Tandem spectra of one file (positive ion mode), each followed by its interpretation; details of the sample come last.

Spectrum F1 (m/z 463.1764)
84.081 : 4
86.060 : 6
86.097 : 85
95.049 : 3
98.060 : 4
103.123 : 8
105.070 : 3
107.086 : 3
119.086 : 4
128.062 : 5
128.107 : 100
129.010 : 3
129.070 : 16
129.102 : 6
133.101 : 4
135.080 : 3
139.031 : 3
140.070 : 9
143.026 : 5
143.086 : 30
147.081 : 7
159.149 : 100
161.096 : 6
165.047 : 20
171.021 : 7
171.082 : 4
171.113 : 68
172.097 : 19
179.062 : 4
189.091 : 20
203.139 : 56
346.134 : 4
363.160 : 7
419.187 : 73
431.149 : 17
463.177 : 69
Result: Tentative composition C21H33Cl2N2O5+. It comes off at 6.0 min.
Peaks:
- m/z 84.081 C5H10N+
- m/z 86.060 C4H8NO+
- m/z 86.097 C5H12N+
- m/z 103.123 C5H15N2+
- m/z 119.086 C9H11+
- m/z 128.107 C7H14NO+
- m/z 129.070 C10H9+
- m/z 129.102 C6H13N2O+
- m/z 133.101 C10H13+
- m/z 140.070 C7H10NO2+
- m/z 143.026 C7H8ClO+
- m/z 143.086 C11H11+
- m/z 147.081 C10H11O+
- m/z 159.149 C8H19N2O+
- m/z 161.096 C11H13O+
- m/z 165.047 C10H10Cl+
- m/z 171.021 C8H8ClO2+
- m/z 171.113 C8H15N2O2+
- m/z 172.097 C8H14NO3+
- m/z 179.062 C11H12Cl+
- m/z 189.091 C12H13O2+
- m/z 203.139 C9H19N2O3+
- m/z 346.134 C17H26Cl2NO2+ (C4H7NO3 lost)
- m/z 363.160 C17H29Cl2N2O2+ (C4H4O3 lost)
- m/z 419.187 C20H33Cl2N2O3+ (CO2 lost)
- m/z 431.149 C20H29Cl2N2O4+ (CH4O lost)
- m/z 463.177 C21H33Cl2N2O5+ precursor

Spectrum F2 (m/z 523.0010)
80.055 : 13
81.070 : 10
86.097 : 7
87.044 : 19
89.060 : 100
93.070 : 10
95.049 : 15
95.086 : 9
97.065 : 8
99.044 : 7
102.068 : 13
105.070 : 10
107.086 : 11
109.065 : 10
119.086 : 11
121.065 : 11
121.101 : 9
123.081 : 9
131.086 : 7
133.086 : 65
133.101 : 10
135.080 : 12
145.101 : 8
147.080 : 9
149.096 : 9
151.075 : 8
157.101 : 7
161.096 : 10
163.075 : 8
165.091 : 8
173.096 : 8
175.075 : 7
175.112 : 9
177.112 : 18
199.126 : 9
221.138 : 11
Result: By mass alone: 165.091 C10H13O2+, 157.101 C12H13+, 151.075 C9H11O2+, 149.096 C10H13O+, 145.101 C11H13+, 135.080 C9H11O+, 133.101 C10H13+, 133.086 C6H13O3+, 131.086 C10H11+, 123.081 C8H11O+, 121.101 C9H13+, 121.065 C8H9O+, 119.086 C9H11+, 109.065 C7H9O+, 107.086 C8H11+, 105.070 C8H9+, 99.044 C5H7O2+, 97.065 C6H9O+, 95.086 C7H11+, 95.049 C6H7O+, 93.070 C7H9+, 89.060 C4H9O2+, 87.044 C4H7O2+, 86.097 C5H12N+, 81.070 C6H9+. Possible markers: 133.086 (polyethylene glycol unit), 89.060 (polyethylene glycol unit). It comes off at 6.1 min.

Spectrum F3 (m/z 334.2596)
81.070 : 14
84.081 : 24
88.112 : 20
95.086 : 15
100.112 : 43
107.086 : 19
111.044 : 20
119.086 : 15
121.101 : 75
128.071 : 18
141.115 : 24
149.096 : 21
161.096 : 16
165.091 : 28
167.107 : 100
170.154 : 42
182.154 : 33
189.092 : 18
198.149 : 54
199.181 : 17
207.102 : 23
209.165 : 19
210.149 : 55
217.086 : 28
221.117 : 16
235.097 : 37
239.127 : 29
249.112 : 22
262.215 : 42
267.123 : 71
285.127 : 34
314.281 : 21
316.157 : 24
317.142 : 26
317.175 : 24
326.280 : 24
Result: Tentative composition C17H36NO5+. The call may need more than this one scan. It comes off at 6.1 min.
Peaks:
- m/z 81.070 C6H9+
- m/z 95.086 C7H11+
- m/z 107.086 C8H11+
- m/z 111.044 C6H7O2+
- m/z 119.086 C9H11+
- m/z 121.101 C9H13+
- m/z 149.096 C10H13O+ (C7H23NO4 lost)
- m/z 161.096 C11H13O+ (C6H23NO4 lost)
- m/z 165.091 C10H13O2+ (C7H23NO3 lost)
- m/z 167.107 C10H15O2+ (C7H21NO3 lost)
- m/z 170.154 C10H20NO+ (C7H16O4 lost)
- m/z 182.154 C11H20NO+ (C6H16O4 lost)

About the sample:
Source given for the study: Ocean Environmental Samples
Acquired on: Q Exactive
Study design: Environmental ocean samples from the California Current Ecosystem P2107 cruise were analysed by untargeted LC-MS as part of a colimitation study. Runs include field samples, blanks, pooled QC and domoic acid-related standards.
Method: Q Exactive
Data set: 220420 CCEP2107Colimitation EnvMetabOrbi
